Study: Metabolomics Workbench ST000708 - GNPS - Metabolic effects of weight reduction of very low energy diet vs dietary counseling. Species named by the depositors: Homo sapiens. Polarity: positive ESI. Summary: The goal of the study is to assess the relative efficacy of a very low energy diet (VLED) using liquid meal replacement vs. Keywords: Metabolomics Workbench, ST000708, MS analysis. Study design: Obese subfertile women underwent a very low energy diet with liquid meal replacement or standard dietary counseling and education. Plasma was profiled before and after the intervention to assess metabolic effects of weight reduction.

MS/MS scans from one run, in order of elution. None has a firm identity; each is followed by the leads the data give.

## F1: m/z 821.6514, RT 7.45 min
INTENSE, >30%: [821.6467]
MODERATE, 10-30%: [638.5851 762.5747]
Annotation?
Ion C46H91N2NaO6P+, likely [M+Na]+ of C46H91N2O6P; structure open. (p = 0.98).
Annotated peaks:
- 762.5747 = C43H82NNaO6P+ loss of C3H9N
- 821.6467 = C46H91N2NaO6P+ (precursor)

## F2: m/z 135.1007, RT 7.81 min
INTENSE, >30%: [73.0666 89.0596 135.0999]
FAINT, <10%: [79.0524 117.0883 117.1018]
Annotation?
Mass differences fit C2H6O to 89.0596. Small ions: 89.0596 C4H9O2+. Possible markers: 89.0596 (polyethylene glycol unit). Formula: undetermined. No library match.

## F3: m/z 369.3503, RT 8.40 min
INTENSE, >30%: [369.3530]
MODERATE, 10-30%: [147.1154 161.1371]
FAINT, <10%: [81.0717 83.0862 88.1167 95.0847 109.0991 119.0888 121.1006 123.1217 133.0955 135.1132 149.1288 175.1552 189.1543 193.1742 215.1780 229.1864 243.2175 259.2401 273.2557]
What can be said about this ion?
Tentative composition C27H45+.

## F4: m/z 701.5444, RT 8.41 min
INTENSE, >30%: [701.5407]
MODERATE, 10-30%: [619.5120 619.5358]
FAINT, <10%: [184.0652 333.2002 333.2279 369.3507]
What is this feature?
Candidate ion formulas, none certain: C42H73N2O6+ (score 0.28, explains 92%). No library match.

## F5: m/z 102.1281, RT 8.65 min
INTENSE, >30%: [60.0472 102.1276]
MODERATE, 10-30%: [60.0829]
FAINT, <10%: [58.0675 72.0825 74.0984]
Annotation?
Tentative composition C6H16N+. Some main peaks are unassigned, so the spectrum may be mixed.

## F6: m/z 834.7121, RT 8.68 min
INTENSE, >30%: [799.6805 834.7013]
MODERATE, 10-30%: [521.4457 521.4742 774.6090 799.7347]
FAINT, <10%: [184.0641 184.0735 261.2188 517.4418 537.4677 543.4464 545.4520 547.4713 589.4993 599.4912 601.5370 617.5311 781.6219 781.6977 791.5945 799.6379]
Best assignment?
Tentative composition C51H96NO7+.
Annotated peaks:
- 521.4457 = C32H59NO4+•
- 601.5370 = C36H73O6+
- 799.6805 = C51H91O6+ loss of H2O + NH3

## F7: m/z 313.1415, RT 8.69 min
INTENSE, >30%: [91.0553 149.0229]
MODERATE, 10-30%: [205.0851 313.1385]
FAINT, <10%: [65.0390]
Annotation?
[M+H]+ of C19H20O4; probably Benzyl butyl phthalate, CCCCOC(=O)c1ccccc1C(=O)OCc1ccccc1 or a near isomer. (p = 0.81).
Possible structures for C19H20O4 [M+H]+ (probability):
- Benzyl butyl phthalate, CCCCOC(=O)c1ccccc1C(=O)OCc1ccccc1 0.45
- not listed 0.55
Annotated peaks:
- 65.0390 = C5H5+
- 91.0553 = C7H7+
- 149.0229 = C8H5O3+ loss of C11H16O
- 205.0851 = C12H13O3+ loss of C7H8O

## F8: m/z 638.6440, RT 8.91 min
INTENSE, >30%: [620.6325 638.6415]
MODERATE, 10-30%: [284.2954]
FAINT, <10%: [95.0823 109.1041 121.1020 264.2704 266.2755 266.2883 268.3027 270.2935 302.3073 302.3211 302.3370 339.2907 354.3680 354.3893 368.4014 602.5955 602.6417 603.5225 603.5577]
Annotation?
Probably Cer 41:0;O2, C41H83NO3, as [M+H]+. (p = 0.79).
Annotated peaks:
- 264.2704 = C18H34N+
- 284.2954 = C18H38NO+
- 302.3073 = C18H40NO2+
- 620.6325 = C41H82NO2+ loss of H2O
- 638.6415 = C41H84NO3+ (precursor)

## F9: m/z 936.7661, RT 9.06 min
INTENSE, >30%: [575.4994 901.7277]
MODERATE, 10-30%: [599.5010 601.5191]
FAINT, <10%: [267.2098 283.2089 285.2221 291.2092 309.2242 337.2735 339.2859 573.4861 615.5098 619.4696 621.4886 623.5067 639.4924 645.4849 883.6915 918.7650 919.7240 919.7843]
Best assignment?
Tentative composition C59H102NO7+.
Annotated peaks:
- 573.4861 = C37H65O4+
- 599.5010 = C39H67O4+
- 601.5191 = C39H69O4+
- 619.4696 = C41H63O4+
- 621.4886 = C41H65O4+
- 901.7277 = C59H97O6+ loss of H2O + NH3

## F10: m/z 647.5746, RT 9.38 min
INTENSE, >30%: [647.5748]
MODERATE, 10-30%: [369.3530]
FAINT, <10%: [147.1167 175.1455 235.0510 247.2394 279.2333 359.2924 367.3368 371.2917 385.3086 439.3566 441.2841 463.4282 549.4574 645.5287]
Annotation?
A weak lead: CE 18:3, C45H74O2, [M+H]+. (p = 0.51).
Annotated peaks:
- 147.1167 = C11H15+
- 279.2333 = C18H31O2+
- 359.2924 = C24H39O2+
- 367.3368 = C27H43+
- 369.3530 = C27H45+
- 385.3086 = C26H41O2+
- 439.3566 = C30H47O2+
- 463.4282 = C34H55+ loss of C11H20O2
- 647.5748 = C45H75O2+ (precursor)

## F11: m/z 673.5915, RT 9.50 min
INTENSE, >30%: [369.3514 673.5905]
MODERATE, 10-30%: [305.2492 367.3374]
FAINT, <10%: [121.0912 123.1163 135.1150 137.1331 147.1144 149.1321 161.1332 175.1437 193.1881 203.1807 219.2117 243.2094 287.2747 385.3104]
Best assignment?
Candidate ion formulas, none certain: C47H77O2+ (score 0.86, explains 81%). If right, neutral C47H76O2, [M+H]+. Under C47H77O2+: fragment formulas: 385.3104 C26H41O2+, 369.3514 C27H45+, 367.3374 C27H43+, 305.2492 C20H33O2+, 203.1807 C15H23+, 161.1332 C12H17+, 123.1163 C9H15+. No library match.

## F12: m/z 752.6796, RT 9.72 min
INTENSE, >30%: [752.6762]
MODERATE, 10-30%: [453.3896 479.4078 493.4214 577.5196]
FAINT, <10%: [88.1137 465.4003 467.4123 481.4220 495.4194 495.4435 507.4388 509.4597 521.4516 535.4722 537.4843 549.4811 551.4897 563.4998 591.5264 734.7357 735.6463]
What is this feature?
The ion is C46H90NO6+. This scan alone may not settle the call.

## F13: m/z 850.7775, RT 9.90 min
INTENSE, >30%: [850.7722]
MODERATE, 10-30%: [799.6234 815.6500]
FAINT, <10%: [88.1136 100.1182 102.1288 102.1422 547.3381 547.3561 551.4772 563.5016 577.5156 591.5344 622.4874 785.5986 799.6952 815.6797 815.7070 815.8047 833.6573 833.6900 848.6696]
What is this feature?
Small ions: 102.1288 C6H16N+. Formula: undetermined. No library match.

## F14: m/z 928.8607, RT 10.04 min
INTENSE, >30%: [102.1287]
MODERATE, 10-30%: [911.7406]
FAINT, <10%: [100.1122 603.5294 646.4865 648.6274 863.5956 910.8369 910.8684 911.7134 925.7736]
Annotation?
Small ions: 102.1287 C6H16N+, 100.1122 C6H14N+. Formula: undetermined. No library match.

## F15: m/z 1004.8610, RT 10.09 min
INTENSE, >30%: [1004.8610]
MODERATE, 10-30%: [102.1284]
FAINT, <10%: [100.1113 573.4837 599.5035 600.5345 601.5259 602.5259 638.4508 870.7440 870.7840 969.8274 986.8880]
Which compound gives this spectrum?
Tentative composition C65H114NO6+. (p = 0.76).
Annotated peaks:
- 599.5035 = C39H67O4+
- 600.5345 = C39H70NO3+
- 602.5259 = C39H70O4+•
- 870.7440 = C59H98O4+•
- 870.7840 = C63H100N+ loss of C2H14O6
- 969.8274 = C65H109O5+ loss of H2O + NH3
- 1004.8610 = C65H114NO6+ (precursor)

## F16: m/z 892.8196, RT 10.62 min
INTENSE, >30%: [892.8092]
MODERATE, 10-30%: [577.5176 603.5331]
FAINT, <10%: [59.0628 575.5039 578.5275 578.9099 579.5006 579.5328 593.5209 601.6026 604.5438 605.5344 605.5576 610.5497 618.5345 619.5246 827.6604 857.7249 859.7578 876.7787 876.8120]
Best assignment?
Tentative composition C56H108NO6+.

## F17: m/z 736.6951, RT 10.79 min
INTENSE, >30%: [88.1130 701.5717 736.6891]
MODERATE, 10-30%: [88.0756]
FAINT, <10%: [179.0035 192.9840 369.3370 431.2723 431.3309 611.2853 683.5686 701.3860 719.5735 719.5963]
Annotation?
Small ions: 88.1130 C5H14N+, 88.0756 C4H10NO+. Formula: undetermined. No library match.

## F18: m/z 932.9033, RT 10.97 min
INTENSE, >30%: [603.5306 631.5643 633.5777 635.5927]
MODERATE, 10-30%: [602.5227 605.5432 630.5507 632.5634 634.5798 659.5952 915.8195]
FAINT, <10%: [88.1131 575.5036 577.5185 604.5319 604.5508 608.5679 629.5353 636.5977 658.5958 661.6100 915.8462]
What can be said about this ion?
Tentative composition C60H118NO5+. This ion alone may not settle the call.

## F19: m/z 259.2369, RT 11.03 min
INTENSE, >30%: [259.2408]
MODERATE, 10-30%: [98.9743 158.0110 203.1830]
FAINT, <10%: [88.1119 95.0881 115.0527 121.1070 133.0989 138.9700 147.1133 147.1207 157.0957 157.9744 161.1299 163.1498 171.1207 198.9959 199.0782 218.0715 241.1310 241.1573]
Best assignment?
Small ions: 88.1119 C5H14N+. Formula: undetermined. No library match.

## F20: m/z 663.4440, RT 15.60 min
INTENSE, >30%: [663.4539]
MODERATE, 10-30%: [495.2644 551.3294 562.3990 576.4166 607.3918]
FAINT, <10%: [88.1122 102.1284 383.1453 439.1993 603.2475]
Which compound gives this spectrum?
Small ions: 102.1284 C6H16N+, 88.1122 C5H14N+. Formula: undetermined. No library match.

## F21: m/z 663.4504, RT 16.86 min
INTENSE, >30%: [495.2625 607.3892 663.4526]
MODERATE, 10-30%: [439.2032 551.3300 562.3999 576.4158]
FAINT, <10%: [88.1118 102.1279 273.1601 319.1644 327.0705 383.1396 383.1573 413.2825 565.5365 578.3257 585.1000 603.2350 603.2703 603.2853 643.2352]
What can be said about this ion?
The ion is C42H64O4P+.

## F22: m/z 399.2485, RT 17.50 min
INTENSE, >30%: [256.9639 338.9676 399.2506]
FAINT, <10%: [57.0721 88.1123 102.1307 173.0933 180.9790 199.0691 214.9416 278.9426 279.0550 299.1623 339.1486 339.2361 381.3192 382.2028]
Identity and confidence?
Tentative composition C18H40O7P+. Some main peaks are unassigned, so the spectrum may be mixed.
